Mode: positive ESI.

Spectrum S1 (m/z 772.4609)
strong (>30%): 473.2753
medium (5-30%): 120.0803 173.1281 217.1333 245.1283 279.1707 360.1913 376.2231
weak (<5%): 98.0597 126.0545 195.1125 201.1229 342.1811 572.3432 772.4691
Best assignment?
C39H62N7O9+; most likely C39H61N7O9 as [M+H]+. No structure assigned. Likely class: Polypeptides. RT 349 s.
Annotated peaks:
- 120.0803: C8H10N+
- 173.1281: C8H17N2O2+
- 201.1229: C9H17N2O3+
- 217.1333: C13H17N2O+
- 245.1283: C14H17N2O2+
- 279.1707: C15H23N2O3+
- 342.1811: C19H24N3O3+
- 360.1913: C19H26N3O4+
- 772.4691: C39H62N7O9+ precursor

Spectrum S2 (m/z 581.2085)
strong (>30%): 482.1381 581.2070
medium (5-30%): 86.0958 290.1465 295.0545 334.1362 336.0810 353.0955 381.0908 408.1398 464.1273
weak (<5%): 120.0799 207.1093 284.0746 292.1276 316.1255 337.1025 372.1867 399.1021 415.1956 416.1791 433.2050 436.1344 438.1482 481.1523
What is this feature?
Tentative composition C24H38N4NaO7S2+. RT 336 s.
Annotated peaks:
- 86.0958: C5H12N+
- 207.1093: C6H15N4O4+
- 290.1465: C13H21N3NaO3+
- 464.1273: C19H27N3NaO5S2+
- 482.1381: C19H29N3NaO6S2+ (C5H9NO lost)
- 581.2070: C24H38N4NaO7S2+ precursor

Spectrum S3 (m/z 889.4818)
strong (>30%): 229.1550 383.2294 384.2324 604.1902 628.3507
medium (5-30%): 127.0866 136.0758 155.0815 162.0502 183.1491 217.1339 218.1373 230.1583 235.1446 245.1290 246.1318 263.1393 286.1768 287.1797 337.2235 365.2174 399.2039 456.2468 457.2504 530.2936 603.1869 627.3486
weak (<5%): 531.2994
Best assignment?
[M+H]+ of C46H64N8O10; a weak lead is CCC(C)C(NC(=O)C1CCCN1C(=O)CNC(=O)C1CCCN1C(=O)C(Cc1ccccc1)NC(=O)C1CCCN1C(=O)C(Cc1ccc(O)cc1)NC(=O)C(N)C(C)C)C(=O)O or something close to it. Likely class: Carboxylic acids and derivatives. RT 334 s.
Chance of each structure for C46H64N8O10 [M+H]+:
- CCC(C)C(NC(=O)C1CCCN1C(=O)CNC(=O)C1CCCN1C(=O)C(Cc1ccccc1)NC(=O)C1CCCN1C(=O)C(Cc1ccc(O)cc1)NC(=O)C(N)C(C)C)C(=O)O, p=0.38
- not listed, p=0.62
Annotated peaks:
- 127.0866: C6H11N2O+
- 136.0758: C8H10NO+
- 155.0815: C7H11N2O2+
- 162.0502: C4H8N3O4+
- 183.1491: C10H19N2O+
- 217.1339: C13H17N2O+
- 229.1550: C11H21N2O3+
- 235.1446: C13H19N2O2+
- 245.1290: C14H17N2O2+
- 263.1393: C14H19N2O3+
- 603.1869: C31H29N3O10+•
- 604.1902: C31H30N3O10+

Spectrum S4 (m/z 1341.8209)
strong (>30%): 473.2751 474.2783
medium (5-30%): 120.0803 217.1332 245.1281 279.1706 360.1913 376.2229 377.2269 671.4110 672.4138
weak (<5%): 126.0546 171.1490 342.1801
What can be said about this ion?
Tentative composition C70H109N12O14+. RT 339 s.
Chance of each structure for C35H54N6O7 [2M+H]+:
- CC(C)CC(NC(=O)C(Cc1ccccc1)NC(=O)C1CCCN1C(=O)C1CCCN1C(=O)C(NC(=O)C(N)C(C)C)C(C)C)C(=O)O, p=0.30
- CCC(C)C(NC(=O)C(Cc1ccccc1)NC(=O)C1CCCN1C(=O)C1CCCN1C(=O)C(NC(=O)C(N)C(C)C)C(C)C)C(=O)O (in silico), p=0.08
- not listed, p=0.62
Annotated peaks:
- 120.0803: C8H10N+
- 217.1332: C13H17N2O+
- 245.1281: C14H17N2O2+
- 279.1706: C15H23N2O3+
- 360.1913: C19H26N3O4+

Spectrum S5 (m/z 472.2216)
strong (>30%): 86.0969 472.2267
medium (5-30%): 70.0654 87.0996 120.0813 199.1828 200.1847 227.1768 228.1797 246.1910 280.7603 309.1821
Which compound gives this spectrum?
Low-mass fragments fit 120.0813 C8H10N+, 86.0969 C5H12N+, 70.0654 C4H8N+. RT 341 s.

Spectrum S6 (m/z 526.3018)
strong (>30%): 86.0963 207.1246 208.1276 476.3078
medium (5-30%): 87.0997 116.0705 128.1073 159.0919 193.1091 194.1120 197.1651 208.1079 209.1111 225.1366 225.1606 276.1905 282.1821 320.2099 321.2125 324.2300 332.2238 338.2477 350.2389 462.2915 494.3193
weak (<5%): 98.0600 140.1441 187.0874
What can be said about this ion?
The ion is C27H44NO9+. This scan alone may not settle the call. RT 343 s.

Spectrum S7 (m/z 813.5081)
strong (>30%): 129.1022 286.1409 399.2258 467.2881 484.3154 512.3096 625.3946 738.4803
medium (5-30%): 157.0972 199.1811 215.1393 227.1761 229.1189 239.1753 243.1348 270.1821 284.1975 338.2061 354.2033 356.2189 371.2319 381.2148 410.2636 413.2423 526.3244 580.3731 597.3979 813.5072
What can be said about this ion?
Low-mass fragments fit 157.0972 C7H13N2O2+, 129.1022 C6H13N2O+. RT 348 s.

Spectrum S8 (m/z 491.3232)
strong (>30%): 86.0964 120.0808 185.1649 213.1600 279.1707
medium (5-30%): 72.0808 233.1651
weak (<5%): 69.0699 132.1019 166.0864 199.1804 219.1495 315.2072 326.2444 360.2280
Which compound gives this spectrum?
[M+H]+ of C26H42N4O5; a weak lead is CC(C)CC(N)C(=O)NC(CC(C)C)C(=O)NC(C(=O)NC(Cc1ccccc1)C(=O)O)C(C)C or something close to it. Likely class: Polypeptides. RT 333 s.
Annotated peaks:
- 72.0808: C4H10N+
- 86.0964: C5H12N+
- 120.0808: C8H10N+
- 185.1649: C10H21N2O+
- 213.1600: C11H21N2O2+
- 219.1495: C13H19N2O+
- 233.1651: C14H21N2O+
- 279.1707: C15H23N2O3+

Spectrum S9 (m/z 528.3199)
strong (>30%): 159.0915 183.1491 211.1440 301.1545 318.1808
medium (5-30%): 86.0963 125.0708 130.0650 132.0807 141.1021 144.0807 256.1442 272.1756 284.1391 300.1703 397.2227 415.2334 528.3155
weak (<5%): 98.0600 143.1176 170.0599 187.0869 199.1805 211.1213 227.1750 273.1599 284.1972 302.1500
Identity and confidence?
C28H42N5O5+; most likely C28H41N5O5 as [M+H]+. No structure assigned. This scan alone may not settle the call. RT 346 s.
Annotated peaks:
- 86.0963: C5H12N+
- 98.0600: C5H8NO+
- 125.0708: C6H9N2O+
- 130.0650: C9H8N+
- 132.0807: C9H10N+
- 141.1021: C7H13N2O+
- 144.0807: C10H10N+
- 159.0915: C10H11N2+
- 170.0599: C11H8NO+
- 183.1491: C10H19N2O+
- 187.0869: C11H11N2O+
- 211.1440: C11H19N2O2+
- 256.1442: C15H18N3O+
- 272.1756: C16H22N3O+
- 284.1391: C16H18N3O2+
- 300.1703: C17H22N3O2+
- 301.1545: C17H21N2O3+
- 318.1808: C17H24N3O3+
- 397.2227: C22H29N4O3+
- 415.2334: C22H31N4O4+
- 528.3155: C28H42N5O5+ precursor

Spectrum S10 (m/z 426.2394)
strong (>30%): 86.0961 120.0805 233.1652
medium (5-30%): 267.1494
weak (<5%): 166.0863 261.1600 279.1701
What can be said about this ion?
[M+H]+ of C24H31N3O4; a weak lead is Leu-Phe-Phe, CC(C)CC(N)C(=O)NC(Cc1ccccc1)C(=O)NC(Cc1ccccc1)C(=O)O or something close to it. Likely class: Polypeptides. RT 333 s.
Chance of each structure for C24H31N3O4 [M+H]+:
- Phe-Leu-Phe, CC(C)CC(NC(=O)C(N)Cc1ccccc1)C(=O)NC(Cc1ccccc1)C(=O)O, p=0.25
- Leu-Phe-Phe, CC(C)CC(N)C(=O)NC(Cc1ccccc1)C(=O)NC(Cc1ccccc1)C(=O)O, p=0.14
- Phe-Phe-Leu, CC(C)CC(NC(=O)C(Cc1ccccc1)NC(=O)C(N)Cc1ccccc1)C(=O)O, p=0.04
- Phe-Ile-Phe, CCC(C)C(NC(=O)C(N)Cc1ccccc1)C(=O)NC(Cc1ccccc1)C(=O)O, p=0.03
- not listed, p=0.54
Annotated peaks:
- 86.0961: C5H12N+
- 120.0805: C8H10N+
- 233.1652: C14H21N2O+
- 261.1600: C15H21N2O2+
- 267.1494: C17H19N2O+

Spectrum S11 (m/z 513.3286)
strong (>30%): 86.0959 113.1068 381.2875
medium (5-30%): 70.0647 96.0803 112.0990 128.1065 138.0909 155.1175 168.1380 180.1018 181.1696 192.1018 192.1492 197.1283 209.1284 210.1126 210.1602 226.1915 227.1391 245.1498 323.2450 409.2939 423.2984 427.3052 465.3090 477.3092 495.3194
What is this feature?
Formula candidates: C25H45N4O7+ (score 0.33, explains 100%). Low-mass fragments fit 113.1068 C6H13N2+, 96.0803 C6H10N+, 86.0959 C5H12N+, 70.0647 C4H8N+. RT 335 s.

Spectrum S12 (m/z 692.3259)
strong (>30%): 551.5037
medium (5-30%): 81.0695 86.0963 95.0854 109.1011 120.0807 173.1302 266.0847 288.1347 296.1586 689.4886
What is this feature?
Low-mass fragments fit 120.0807 C8H10N+, 109.1011 C8H13+, 95.0854 C7H11+, 86.0963 C5H12N+, 81.0695 C6H9+. RT 341 s.

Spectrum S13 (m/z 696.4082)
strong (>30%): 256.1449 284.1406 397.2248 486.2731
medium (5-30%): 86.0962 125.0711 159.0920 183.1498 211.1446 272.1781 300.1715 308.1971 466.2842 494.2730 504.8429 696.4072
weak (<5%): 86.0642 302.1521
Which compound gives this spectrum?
Formula candidates: C35H58N3O11+ (score 0.14, explains 89%). Low-mass fragments fit 159.0920 C10H11N2+, 125.0711 C6H9N2O+, 86.0962 C5H12N+. RT 350 s.

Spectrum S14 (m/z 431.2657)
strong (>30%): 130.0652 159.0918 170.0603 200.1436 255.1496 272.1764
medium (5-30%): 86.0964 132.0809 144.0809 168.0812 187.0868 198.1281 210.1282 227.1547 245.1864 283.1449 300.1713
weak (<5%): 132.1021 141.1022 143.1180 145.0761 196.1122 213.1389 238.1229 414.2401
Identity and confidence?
[M+H]+ of C23H34N4O4; a weak lead is CCC(C)C(NC(=O)C(N)Cc1c[nH]c2ccccc12)C(=O)NC(CC(C)C)C(=O)O or something close to it. RT 340 s.
Chance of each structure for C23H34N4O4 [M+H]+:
- CCC(C)C(NC(=O)C(N)Cc1c[nH]c2ccccc12)C(=O)NC(CC(C)C)C(=O)O, p=0.13
- CCC(C)C(NC(=O)C(CC(C)C)NC(=O)C(N)Cc1c[nH]c2ccccc12)C(=O)O, p=0.11
- CCC(C)C(NC(=O)C(NC(=O)C(N)Cc1c[nH]c2ccccc12)C(C)CC)C(=O)O, p=0.09
- CC(C)CC(NC(=O)C(CC(C)C)NC(=O)C(N)Cc1c[nH]c2ccccc12)C(=O)O, p=0.09
- not listed, p=0.58
Annotated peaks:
- 86.0964: C5H12N+
- 130.0652: C9H8N+
- 132.0809: C9H10N+
- 144.0809: C10H10N+
- 159.0918: C10H11N2+
- 168.0812: C12H10N+
- 170.0603: C11H8NO+
- 187.0868: C11H11N2O+
- 196.1122: C14H14N+
- 198.1281: C14H16N+
- 200.1436: C14H18N+
- 210.1282: C15H16N+
- 227.1547: C15H19N2+
- 245.1864: C12H25N2O3+
- 255.1496: C16H19N2O+
- 272.1764: C16H22N3O+
- 283.1449: C17H19N2O2+
- 300.1713: C17H22N3O2+

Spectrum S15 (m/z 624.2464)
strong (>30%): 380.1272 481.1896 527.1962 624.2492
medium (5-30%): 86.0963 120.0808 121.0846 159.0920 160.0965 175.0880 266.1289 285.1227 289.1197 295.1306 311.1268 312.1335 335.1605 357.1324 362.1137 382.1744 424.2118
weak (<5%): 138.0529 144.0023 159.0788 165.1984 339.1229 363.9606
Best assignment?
Tentative composition C29H39N5NaO7S+. RT 334 s.
Annotated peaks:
- 86.0963: C5H12N+
- 120.0808: C8H10N+
- 138.0529: C5H9NNaO2+
- 159.0788: C9H12NaO+
- 159.0920: C10H11N2+
- 295.1306: C17H20NaO3+
- 527.1962: C26H31N4O6S+ (C3H8NNaO lost)
- 624.2492: C29H39N5NaO7S+ precursor

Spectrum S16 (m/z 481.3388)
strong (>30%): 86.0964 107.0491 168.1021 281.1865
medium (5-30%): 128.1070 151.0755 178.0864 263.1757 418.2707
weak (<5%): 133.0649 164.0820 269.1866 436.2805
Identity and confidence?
C25H45N4O5+; most likely C25H41N3O5 as [M+NH4]+. No structure assigned. RT 346 s.
Annotated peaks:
- 86.0964: C5H12N+
- 107.0491: C7H7O+
- 128.1070: C7H14NO+
- 151.0755: C9H11O2+
- 168.1021: C9H14NO2+
- 178.0864: C10H12NO2+
- 263.1757: C15H23N2O2+
- 269.1866: C14H25N2O3+
- 281.1865: C15H25N2O3+
- 418.2707: C23H36N3O4+ (C2H9NO lost)

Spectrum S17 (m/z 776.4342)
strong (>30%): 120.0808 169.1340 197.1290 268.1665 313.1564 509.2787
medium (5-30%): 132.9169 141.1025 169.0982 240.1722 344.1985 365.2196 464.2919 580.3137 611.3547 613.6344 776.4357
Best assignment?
C41H58N7O8+; most likely C41H57N7O8 as [M+H]+. No structure assigned. Likely class: Polypeptides. RT 352 s.
Annotated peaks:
- 120.0808: C8H10N+
- 141.1025: C7H13N2O+
- 169.1340: C9H17N2O+
- 197.1290: C10H17N2O2+
- 268.1665: C13H22N3O3+
- 313.1564: C21H19N3+•
- 464.2919: C28H38N3O3+
- 509.2787: C33H37N2O3+
- 580.3137: C31H42N5O6+
- 611.3547: C32H47N6O6+
- 776.4357: C41H58N7O8+ precursor

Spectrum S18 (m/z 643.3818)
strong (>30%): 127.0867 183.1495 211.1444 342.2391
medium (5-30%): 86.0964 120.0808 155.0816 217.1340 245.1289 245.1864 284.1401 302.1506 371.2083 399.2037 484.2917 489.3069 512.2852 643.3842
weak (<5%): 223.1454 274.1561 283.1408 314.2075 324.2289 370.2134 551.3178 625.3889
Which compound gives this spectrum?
[M+H]+ of C33H50N6O7; a weak lead is CCC(C)C(NC(=O)C1CCCN1C(=O)C(Cc1ccccc1)NC(=O)C1CCCN1C(=O)CN)C(=O)NC(CC(C)C)C(=O)O or something close to it. Likely class: Polypeptides. RT 350 s.
Chance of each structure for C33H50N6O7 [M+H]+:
- CCC(C)C(NC(=O)C1CCCN1C(=O)C(Cc1ccccc1)NC(=O)C1CCCN1C(=O)CN)C(=O)NC(CC(C)C)C(=O)O, p=0.18
- CCC(C)C(NC(=O)C(NC(=O)C1CCCN1C(=O)C(Cc1ccccc1)NC(=O)C1CCCN1C(=O)CN)C(C)CC)C(=O)O, p=0.10
- CC(C)CC(NC(=O)C(CC(C)C)NC(=O)C1CCCN1C(=O)C(Cc1ccccc1)NC(=O)C1CCCN1C(=O)CN)C(=O)O (in silico), p=0.03
- not listed, p=0.69
Annotated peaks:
- 86.0964: C5H12N+
- 120.0808: C8H10N+
- 127.0867: C6H11N2O+
- 155.0816: C7H11N2O2+
- 183.1495: C10H19N2O+
- 211.1444: C11H19N2O2+
- 217.1340: C13H17N2O+
- 245.1289: C14H17N2O2+
- 245.1864: C12H25N2O3+
- 284.1401: C16H18N3O2+
- 302.1506: C16H20N3O3+
- 342.2391: C17H32N3O4+
- 371.2083: C20H27N4O3+
- 399.2037: C21H27N4O4+
- 484.2917: C26H38N5O4+
- 489.3069: C26H41N4O5+
- 512.2852: C27H38N5O5+
- 551.3178: C26H43N6O7+ (C7H8 lost)
- 643.3842: C33H51N6O7+ precursor

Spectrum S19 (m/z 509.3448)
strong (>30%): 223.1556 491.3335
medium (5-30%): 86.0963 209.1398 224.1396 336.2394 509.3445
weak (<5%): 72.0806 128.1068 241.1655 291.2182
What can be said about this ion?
Tentative composition C25H45N6O5+. RT 350 s.
Annotated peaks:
- 86.0963: C5H12N+
- 209.1398: C10H17N4O+
- 223.1556: C11H19N4O+
- 224.1396: C11H18N3O2+
- 336.2394: C17H30N5O2+
- 491.3335: C25H43N6O4+ (H2O lost)
- 509.3445: C25H45N6O5+ precursor

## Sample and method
Source: Burkholderia
Acquired on: Orbitrap ID-X
Study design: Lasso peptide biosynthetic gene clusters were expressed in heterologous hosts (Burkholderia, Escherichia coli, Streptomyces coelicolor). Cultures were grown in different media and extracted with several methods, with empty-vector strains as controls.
Method: Orbitrap ID-X LC-MS/MS
Medium: M20
Extract: butanol
Dataset: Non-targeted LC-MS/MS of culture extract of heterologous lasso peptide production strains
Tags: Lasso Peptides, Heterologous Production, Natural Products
